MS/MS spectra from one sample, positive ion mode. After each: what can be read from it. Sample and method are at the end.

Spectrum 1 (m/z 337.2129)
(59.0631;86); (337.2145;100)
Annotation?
Best ion formula, uncertain: C18H34KO3+. Another ion of the same compound would help confirm this. It comes off at 1.0 min.

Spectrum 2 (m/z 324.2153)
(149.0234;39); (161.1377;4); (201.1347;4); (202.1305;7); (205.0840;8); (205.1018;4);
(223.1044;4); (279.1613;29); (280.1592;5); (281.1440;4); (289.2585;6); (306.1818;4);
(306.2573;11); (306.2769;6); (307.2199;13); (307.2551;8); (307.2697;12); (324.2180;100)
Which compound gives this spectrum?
Composition C18H30NO4+; not identified further. This scan alone may not settle the call. It comes off at 1.3 min.

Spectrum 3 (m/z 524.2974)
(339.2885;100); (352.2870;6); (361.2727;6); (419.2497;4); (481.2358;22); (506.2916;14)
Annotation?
A weak lead: LPS 18:1, C24H46NO9P, [M+H]+. Estimated probability 0.51. It comes off at 1.3 min.
Annotated peaks: 506.2916 C24H45NO8P+ | 361.2727 C23H37O3+ | 352.2870 C21H38NO3+ | 339.2885 C21H39O3+

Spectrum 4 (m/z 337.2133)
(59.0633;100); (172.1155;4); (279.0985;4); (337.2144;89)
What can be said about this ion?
Best ion formula, uncertain: C18H34KO3+. Another ion of the same compound would help confirm this. It comes off at 1.5 min.

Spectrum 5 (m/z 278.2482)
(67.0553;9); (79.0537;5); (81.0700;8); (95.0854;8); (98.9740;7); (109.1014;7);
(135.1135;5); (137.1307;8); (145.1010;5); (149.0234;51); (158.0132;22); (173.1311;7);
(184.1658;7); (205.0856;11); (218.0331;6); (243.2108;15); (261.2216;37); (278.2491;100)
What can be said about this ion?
Precursor loses NH3 to 261.2216, H2O + NH3 to 243.2108. Fragments with one fitting formula: 109.1014 C8H13+, 95.0854 C7H11+, 81.0700 C6H9+, 79.0537 C6H7+, 67.0553 C5H7+. It comes off at 1.9 min.

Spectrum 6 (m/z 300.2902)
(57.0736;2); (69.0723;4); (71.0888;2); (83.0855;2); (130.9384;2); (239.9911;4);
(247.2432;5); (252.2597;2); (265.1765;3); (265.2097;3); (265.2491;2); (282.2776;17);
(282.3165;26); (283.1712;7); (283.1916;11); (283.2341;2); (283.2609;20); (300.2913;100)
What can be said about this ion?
Composition C18H38NO2+; not identified further. It comes off at 2.5 min.

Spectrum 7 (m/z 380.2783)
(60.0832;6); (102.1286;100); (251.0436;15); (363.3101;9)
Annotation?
Formula candidates: C22H38NO4+ 0.20. Fragments with one fitting formula: 102.1286 C6H16N+. It comes off at 2.7 min.

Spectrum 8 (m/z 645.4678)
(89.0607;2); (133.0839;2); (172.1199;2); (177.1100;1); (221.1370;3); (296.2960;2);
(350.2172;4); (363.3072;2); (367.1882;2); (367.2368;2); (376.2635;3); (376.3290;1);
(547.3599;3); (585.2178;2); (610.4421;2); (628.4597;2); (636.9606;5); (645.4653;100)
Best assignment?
Fragments with one fitting formula: 89.0607 C4H9O2+. Often a marker: 89.0607 (polyethylene glycol unit); isomers are possible. It comes off at 2.8 min.

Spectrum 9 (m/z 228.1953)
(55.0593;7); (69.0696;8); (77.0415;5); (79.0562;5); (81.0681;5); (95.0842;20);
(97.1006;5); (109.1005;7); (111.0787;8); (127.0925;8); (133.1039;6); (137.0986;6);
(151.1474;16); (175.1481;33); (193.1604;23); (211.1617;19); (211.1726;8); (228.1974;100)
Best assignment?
Fragments with one fitting formula: 109.1005 C8H13+, 97.1006 C7H13+, 69.0696 C5H9+. It comes off at 3.1 min.

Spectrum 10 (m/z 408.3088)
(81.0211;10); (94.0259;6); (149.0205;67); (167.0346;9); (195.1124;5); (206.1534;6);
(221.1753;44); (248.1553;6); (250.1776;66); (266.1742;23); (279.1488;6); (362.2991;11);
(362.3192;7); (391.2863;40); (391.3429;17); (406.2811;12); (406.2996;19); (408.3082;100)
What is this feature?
Composition C24H42NO4+; not identified further. It comes off at 3.1 min.

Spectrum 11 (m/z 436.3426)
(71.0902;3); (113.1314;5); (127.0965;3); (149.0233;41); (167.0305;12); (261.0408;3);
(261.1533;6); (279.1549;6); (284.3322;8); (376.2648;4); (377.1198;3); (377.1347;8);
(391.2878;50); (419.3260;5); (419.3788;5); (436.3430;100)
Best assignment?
Best ion formula, uncertain: C26H46NO4+. This scan alone may not settle the call. It comes off at 3.7 min.

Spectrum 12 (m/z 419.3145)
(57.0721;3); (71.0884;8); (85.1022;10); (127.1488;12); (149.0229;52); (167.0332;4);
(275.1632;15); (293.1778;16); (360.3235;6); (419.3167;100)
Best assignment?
[M+H]+ of C26H42O4; probably Diisononyl phthalate, CC(C)CCCCCCOC(=O)c1ccccc1C(=O)OCCCCCCC(C)C or a near isomer. Class: Benzene and substituted derivatives. Estimated probability 0.76. It comes off at 4.4 min.
Structure candidates for C26H42O4 [M+H]+, most likely first: Diisononyl phthalate, CC(C)CCCCCCOC(=O)c1ccccc1C(=O)OCCCCCCC(C)C: 76% | Bis(3,5,5-trimethylhexyl) phthalate, CC(CCOC(=O)c1ccccc1C(=O)OCCC(C)CC(C)(C)C)CC(C)(C)C: 8% | other: 16%
Annotated peaks: 419.3167 C26H43O4+ (precursor) | 275.1632 C17H23O3+ | 167.0332 C8H7O4+ | 149.0229 C8H5O3+ | 127.1488 C9H19+ | 85.1022 C6H13+

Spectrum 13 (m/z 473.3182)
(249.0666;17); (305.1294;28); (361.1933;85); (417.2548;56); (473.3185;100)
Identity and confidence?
Best ion formula, uncertain: C29H46O3P+. Class: Benzene and substituted derivatives. Estimated probability 0.72. It comes off at 4.7 min.
Structure candidates for C29H45O3P [M+H]+, most likely first: CC(C)(C)c1ccc(OP(C)(=O)Oc2ccc(C(C)(C)C)cc2C(C)(C)C)c(C(C)(C)C)c1: 30% | bis(2,4-ditert-butylphenyl) methyl phosphite, COP(Oc1ccc(C(C)(C)C)cc1C(C)(C)C)Oc1ccc(C(C)(C)C)cc1C(C)(C)C: 11% | Cc1cc(C(C)(C)C)c(OP(O)Oc2ccc(C(C)(C)C)cc2C(C)(C)C)c(C(C)(C)C)c1: 4% | Cc1cc(C(C)(C)C)cc(C(C)(C)C)c1OP(O)Oc1ccc(C(C)(C)C)cc1C(C)(C)C: 3% | other: 52%
Annotated peaks: 473.3185 C29H46O3P+ (precursor) | 417.2548 C25H38O3P+ | 361.1933 C21H30O3P+ | 305.1294 C17H22O3P+ | 249.0666 C13H14O3P+

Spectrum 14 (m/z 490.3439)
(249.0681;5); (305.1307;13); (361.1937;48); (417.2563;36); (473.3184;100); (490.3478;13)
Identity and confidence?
Best ion formula, uncertain: C29H49NO3P+. Class: Benzene and substituted derivatives. Estimated probability 0.78. It comes off at 4.8 min.
Structure candidates for C29H45O3P [M+NH4]+, most likely first: bis(2,4-ditert-butylphenyl) methyl phosphite, COP(Oc1ccc(C(C)(C)C)cc1C(C)(C)C)Oc1ccc(C(C)(C)C)cc1C(C)(C)C: 30% | CC(C)(C)c1ccc(OP(C)(=O)Oc2ccc(C(C)(C)C)cc2C(C)(C)C)c(C(C)(C)C)c1: 11% | other: 59%
Annotated peaks: 490.3478 C29H49NO3P+ (precursor) | 473.3184 C29H46O3P+ | 417.2563 C25H38O3P+ | 361.1937 C21H30O3P+ | 305.1307 C17H22O3P+ | 249.0681 C13H14O3P+

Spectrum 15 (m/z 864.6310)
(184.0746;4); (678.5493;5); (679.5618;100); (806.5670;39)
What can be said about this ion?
Probably Hex2Cer 34:1;O2, C46H87NO13, as [M+H]+. The selected precursor is its M+2 isotope peak. Estimated probability 0.74. It comes off at 6.0 min.

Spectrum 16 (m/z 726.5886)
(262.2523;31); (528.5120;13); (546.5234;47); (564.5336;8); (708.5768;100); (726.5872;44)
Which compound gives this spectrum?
A weak lead: HexCer 36:2;O2, C42H79NO8, [M+H]+. Estimated probability 0.63. It comes off at 6.3 min.
Annotated peaks: 726.5872 C42H80NO8+ (precursor) | 708.5768 C42H78NO7+ | 564.5336 C36H70NO3+ | 546.5234 C36H68NO2+ | 262.2523 C18H32N+

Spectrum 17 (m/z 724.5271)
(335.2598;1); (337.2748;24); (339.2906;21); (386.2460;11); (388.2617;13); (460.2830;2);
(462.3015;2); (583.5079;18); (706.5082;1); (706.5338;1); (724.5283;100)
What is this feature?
A weak lead: PE O-36:5, C41H74NO7P, [M+H]+. Estimated probability 0.64. It comes off at 6.4 min.
Annotated peaks: 724.5283 C41H75NO7P+ (precursor) | 583.5079 C39H67O3+ | 460.2830 C23H43NO6P+ | 339.2906 C21H39O3+ | 337.2748 C21H37O3+ | 335.2598 C21H35O3+

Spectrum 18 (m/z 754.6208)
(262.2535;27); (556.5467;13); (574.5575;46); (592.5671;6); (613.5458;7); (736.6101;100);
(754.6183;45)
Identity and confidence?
A weak lead: HexCer 38:2;O2, C44H83NO8, [M+H]+. Estimated probability 0.65. It comes off at 6.9 min.
Annotated peaks: 754.6183 C44H84NO8+ (precursor) | 736.6101 C44H82NO7+ | 592.5671 C38H74NO3+ | 574.5575 C38H72NO2+ | 556.5467 C38H70NO+ | 262.2535 C18H32N+

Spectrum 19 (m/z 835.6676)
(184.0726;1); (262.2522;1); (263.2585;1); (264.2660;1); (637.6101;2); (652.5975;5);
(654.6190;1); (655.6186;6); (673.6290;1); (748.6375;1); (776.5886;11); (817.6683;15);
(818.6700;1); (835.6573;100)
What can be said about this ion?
Composition C47H93N2NaO6P+; not identified further. Class: Sphingolipids. Estimated probability 0.98. It comes off at 7.6 min.
Annotated peaks: 835.6573 C47H93N2NaO6P+ (precursor) | 776.5886 C44H84NNaO6P+ | 264.2660 C16H35NNa+

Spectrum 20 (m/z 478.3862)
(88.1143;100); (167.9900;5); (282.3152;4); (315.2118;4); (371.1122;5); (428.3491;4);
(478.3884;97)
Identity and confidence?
Best ion formula, uncertain: C29H52NO4+. This scan alone may not settle the call. It comes off at 8.5 min.

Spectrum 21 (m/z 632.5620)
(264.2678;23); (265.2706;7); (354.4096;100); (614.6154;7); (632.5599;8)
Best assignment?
Formula candidates: C40H74NO4+ 0.76. Assuming C40H74NO4+: fragment formulas: 354.4096 C24H52N+, 264.2678 C18H34N+. It comes off at 8.5 min.

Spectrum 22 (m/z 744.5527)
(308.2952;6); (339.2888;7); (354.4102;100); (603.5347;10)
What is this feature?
C41H79NO8P+; most likely C41H78NO8P as [M+H]+. No structure assigned. Class: Glycerophospholipids. Estimated probability 0.74. It comes off at 8.7 min.
Annotated peaks: 603.5347 C39H71O4+ | 354.4102 C24H52N+ | 339.2888 C21H39O3+ | 308.2952 C20H38NO+

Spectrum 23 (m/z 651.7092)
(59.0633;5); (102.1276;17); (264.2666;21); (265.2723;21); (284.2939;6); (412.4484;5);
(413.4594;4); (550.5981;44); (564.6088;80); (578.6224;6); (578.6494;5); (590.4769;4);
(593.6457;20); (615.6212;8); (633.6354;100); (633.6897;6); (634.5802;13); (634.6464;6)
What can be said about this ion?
Reads as inorganic or metal-containing ion. Estimated probability 0.80. It comes off at 9.1 min.

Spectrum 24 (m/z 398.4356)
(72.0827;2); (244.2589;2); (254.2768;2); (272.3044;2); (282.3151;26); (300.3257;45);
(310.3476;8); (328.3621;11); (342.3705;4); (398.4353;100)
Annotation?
Composition C26H56NO+; not identified further. This scan alone may not settle the call. Estimated probability 0.98. It comes off at 9.2 min.
Annotated peaks: 398.4353 C26H56NO+ (precursor) | 310.3476 C21H44N+ | 300.3257 C19H42NO+ | 282.3151 C19H40N+

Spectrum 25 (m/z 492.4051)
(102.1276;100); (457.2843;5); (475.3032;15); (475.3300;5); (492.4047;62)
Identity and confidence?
Best ion formula, uncertain: C30H54NO4+. This scan alone may not settle the call. Estimated probability 0.80. It comes off at 9.3 min.

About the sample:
Organism: Mus musculus
Run details: time: 24 weeks of age; material: dorsal root ganglia; treatment: high-fat diet plus streptozotocin; strain: C57BL/6
Project: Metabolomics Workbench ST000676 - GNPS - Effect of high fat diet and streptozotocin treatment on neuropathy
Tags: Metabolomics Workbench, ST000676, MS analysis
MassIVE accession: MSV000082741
